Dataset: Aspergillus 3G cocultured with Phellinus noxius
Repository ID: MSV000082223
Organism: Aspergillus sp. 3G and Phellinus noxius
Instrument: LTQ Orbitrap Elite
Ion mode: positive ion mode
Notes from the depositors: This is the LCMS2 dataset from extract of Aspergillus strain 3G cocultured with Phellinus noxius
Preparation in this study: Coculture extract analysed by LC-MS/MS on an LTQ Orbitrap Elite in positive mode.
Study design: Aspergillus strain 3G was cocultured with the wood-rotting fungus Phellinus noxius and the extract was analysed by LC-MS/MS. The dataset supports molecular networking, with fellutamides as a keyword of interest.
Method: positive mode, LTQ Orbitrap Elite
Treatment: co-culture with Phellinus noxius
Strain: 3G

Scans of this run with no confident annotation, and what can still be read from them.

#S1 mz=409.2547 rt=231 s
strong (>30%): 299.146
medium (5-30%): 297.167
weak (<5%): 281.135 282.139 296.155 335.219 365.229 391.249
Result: C21H38NaO6+; most likely C21H38O6 as [M+Na]+. No structure assigned.

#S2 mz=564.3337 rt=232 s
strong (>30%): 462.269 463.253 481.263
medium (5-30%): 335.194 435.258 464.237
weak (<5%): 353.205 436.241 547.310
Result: Best ion formula, uncertain: C26H47N5NaO7+. Another ion of the same compound would help confirm this.

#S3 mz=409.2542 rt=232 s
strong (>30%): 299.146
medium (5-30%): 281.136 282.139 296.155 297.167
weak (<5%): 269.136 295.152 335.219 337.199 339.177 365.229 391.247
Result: Peaks explained: 365.229 C19H34NaO5+, 299.146 C13H24NaO6+, 297.167 C14H26NaO5+, 295.152 C14H24NaO5+, 281.136 C13H22NaO5+. C21H38NaO6+; most likely C21H38O6 as [M+Na]+. No structure assigned.

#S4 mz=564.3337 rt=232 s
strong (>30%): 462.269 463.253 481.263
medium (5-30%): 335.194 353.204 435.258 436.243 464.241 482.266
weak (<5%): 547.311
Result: Best ion formula, uncertain: C26H47N5NaO7+. Another ion of the same compound would help confirm this.

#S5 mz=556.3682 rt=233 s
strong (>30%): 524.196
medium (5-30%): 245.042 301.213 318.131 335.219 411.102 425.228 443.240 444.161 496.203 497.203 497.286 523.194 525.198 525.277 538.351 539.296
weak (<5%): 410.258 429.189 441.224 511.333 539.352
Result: Composition C27H50N5O7+; not identified further. Another ion of the same compound would help confirm this. Some main peaks are unassigned, so the spectrum may be mixed.

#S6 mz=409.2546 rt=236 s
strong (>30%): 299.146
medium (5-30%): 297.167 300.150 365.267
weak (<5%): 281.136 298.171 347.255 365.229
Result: C21H38NaO6+; most likely C21H38O6 as [M+Na]+. No structure assigned.

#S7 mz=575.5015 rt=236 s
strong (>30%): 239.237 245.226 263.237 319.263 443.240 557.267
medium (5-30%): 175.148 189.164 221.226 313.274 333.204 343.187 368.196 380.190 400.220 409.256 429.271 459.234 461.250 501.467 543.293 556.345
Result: Main product ions: 319.263 C21H35O2+, 263.237 C18H31O+, 239.237 C16H31O+. Best ion formula, uncertain: C37H67O4+.

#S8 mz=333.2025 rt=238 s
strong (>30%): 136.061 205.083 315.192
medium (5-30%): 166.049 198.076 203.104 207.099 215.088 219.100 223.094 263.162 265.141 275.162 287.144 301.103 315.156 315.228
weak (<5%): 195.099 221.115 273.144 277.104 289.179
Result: Mass differences fit H2O to 315.192, C5H8 to 265.141. By mass alone: 136.061 C5H6N5+. Commonly read as 136.061 (protonated adenine), though other structures fit. Tentative formulas, best first: C16H25N6O2+, score 0.32. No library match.

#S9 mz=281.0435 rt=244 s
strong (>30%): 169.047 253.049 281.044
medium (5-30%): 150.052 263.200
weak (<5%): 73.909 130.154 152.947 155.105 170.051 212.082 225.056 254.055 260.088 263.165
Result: Mass differences fit CO to 253.049. Best ion formula, uncertain: C16H9O5+. This scan alone may not settle the call.

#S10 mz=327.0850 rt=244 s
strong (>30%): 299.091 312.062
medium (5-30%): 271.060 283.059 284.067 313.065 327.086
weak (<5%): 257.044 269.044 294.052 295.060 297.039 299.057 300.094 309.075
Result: Mass differences fit CO to 299.091. Fragments: 299.091 C17H15O5+, 283.059 C16H11O5+, 271.060 C15H11O5+. [M+H]+ of C18H14O6; a weak lead is Dihydrosterigmatocystin, COc1cc2c(c3oc4cccc(O)c4c(=O)c13)C1CCOC1O2 or something close to it.
Chance of each structure for C18H14O6 [M+H]+: Dihydrosterigmatocystin, COc1cc2c(c3oc4cccc(O)c4c(=O)c13)C1CCOC1O2 (35%) | COc1cc2c(c3oc4cccc(O)c4c(=O)c13)C1COC(C1)O2 (9%) | COc1cccc2oc3c4c(cc(O)c3c(=O)c12)OC1OCCC41 (4%) | other (52%)

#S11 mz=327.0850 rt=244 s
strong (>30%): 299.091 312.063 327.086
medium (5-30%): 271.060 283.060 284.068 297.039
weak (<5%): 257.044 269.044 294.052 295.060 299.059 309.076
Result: Mass differences fit CO to 299.091. [M+H]+ of C18H14O6; a weak lead is Dihydrosterigmatocystin, COc1cc2c(c3oc4cccc(O)c4c(=O)c13)C1CCOC1O2 or something close to it.
Chance of each structure for C18H14O6 [M+H]+: Dihydrosterigmatocystin, COc1cc2c(c3oc4cccc(O)c4c(=O)c13)C1CCOC1O2 (35%) | COc1cc2c(c3oc4cccc(O)c4c(=O)c13)C1COC(C1)O2 (9%) | COc1cccc2oc3c4c(cc(O)c3c(=O)c12)OC1OCCC41 (4%) | other (52%)

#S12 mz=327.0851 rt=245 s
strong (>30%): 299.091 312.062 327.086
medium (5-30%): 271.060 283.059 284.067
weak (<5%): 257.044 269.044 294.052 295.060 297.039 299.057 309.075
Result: Mass differences fit CO to 299.091. Fragments: 299.091 C17H15O5+, 297.039 C16H9O6+, 283.059 C16H11O5+, 271.060 C15H11O5+. [M+H]+ of C18H14O6; a weak lead is Dihydrosterigmatocystin, COc1cc2c(c3oc4cccc(O)c4c(=O)c13)C1CCOC1O2 or something close to it.
Chance of each structure for C18H14O6 [M+H]+: Dihydrosterigmatocystin, COc1cc2c(c3oc4cccc(O)c4c(=O)c13)C1CCOC1O2 (35%) | COc1cc2c(c3oc4cccc(O)c4c(=O)c13)C1COC(C1)O2 (9%) | COc1cccc2oc3c4c(cc(O)c3c(=O)c12)OC1OCCC41 (4%) | other (52%)

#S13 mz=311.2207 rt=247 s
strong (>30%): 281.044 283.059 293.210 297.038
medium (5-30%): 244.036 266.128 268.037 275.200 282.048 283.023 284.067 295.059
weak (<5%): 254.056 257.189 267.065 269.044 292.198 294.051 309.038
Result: Mass differences fit H2O to 293.210, 2 H2O to 275.200. Composition C18H31O4+; not identified further. This scan alone may not settle the call. Some main peaks are unassigned, so the spectrum may be mixed.

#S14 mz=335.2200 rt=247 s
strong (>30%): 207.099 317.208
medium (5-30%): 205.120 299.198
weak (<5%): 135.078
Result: Composition C20H31O4+; not identified further.

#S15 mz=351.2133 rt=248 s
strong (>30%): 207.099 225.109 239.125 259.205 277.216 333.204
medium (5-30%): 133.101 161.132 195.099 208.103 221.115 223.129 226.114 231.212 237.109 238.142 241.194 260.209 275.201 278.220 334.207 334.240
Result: Mass differences fit H2O to 333.204. By mass alone: 161.132 C12H17+, 133.101 C10H13+. Tentative formulas, best first: C18H32NaO5+, score 0.18. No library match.

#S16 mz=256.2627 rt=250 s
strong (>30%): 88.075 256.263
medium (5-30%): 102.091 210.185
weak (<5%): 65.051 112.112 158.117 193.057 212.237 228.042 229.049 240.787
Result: Fragment formulas: 212.237 C14H30N+, 102.091 C5H12NO+, 88.075 C4H10NO+. Best ion formula, uncertain: C16H34NO+.
Chance of each structure for C16H33NO [M+H]+: N-dodecylbutanamide, CCCCCCCCCCCCNC(=O)CCC (11%) | other (89%)

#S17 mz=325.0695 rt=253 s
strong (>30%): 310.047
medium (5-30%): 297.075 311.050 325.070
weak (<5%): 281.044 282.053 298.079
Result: Mass differences fit CO to 297.075. Likely Sterigmatocystin, COc1cc2c(c3oc4cccc(O)c4c(=O)c13)C1C=COC1O2 or a close isomer (C18H12O6, [M+H]+). Likely class: Benzopyrans.
Chance of each structure for C18H12O6 [M+H]+: Sterigmatocystin, COc1cc2c(c3oc4cccc(O)c4c(=O)c13)C1C=COC1O2 (40%) | other (60%)

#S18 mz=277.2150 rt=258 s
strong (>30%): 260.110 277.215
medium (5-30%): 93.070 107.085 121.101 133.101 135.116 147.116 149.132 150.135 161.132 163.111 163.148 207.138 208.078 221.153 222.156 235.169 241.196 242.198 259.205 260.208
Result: Mass differences fit H2O to 259.205. Fragment formulas: 259.205 C18H27O+, 163.148 C12H19+, 163.111 C11H15O+, 149.132 C11H17+, 135.116 C10H15+, 121.101 C9H13+. Composition C18H29O2+; not identified further. Some main peaks are unassigned, so the spectrum may be mixed.

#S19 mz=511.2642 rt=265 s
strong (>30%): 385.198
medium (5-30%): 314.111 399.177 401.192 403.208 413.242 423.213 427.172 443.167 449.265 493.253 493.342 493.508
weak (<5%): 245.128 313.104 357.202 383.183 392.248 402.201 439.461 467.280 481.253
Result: Main product ions: 449.265 C27H38NaO4+, 427.172 C22H28NaO7+, 403.208 C21H32NaO6+, 401.192 C21H30NaO6+, 399.177 C21H28NaO6+, 385.198 C21H30NaO5+. Best ion formula, uncertain: C28H40NaO7+.

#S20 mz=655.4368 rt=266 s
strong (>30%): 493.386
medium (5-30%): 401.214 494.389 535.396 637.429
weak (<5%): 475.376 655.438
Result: Mass differences fit H2O to 637.429, C6H10O5 to 493.386. No confident formula. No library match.

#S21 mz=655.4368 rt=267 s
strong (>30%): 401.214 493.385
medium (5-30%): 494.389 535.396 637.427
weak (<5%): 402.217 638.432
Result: Mass differences fit H2O to 637.427, C6H10O5 to 493.385. No confident formula. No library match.

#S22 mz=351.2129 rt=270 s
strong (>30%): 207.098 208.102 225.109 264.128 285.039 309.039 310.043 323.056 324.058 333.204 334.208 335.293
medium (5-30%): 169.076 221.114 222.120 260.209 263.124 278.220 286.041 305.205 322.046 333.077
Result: Mass differences fit H2O to 333.204. No confident formula. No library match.
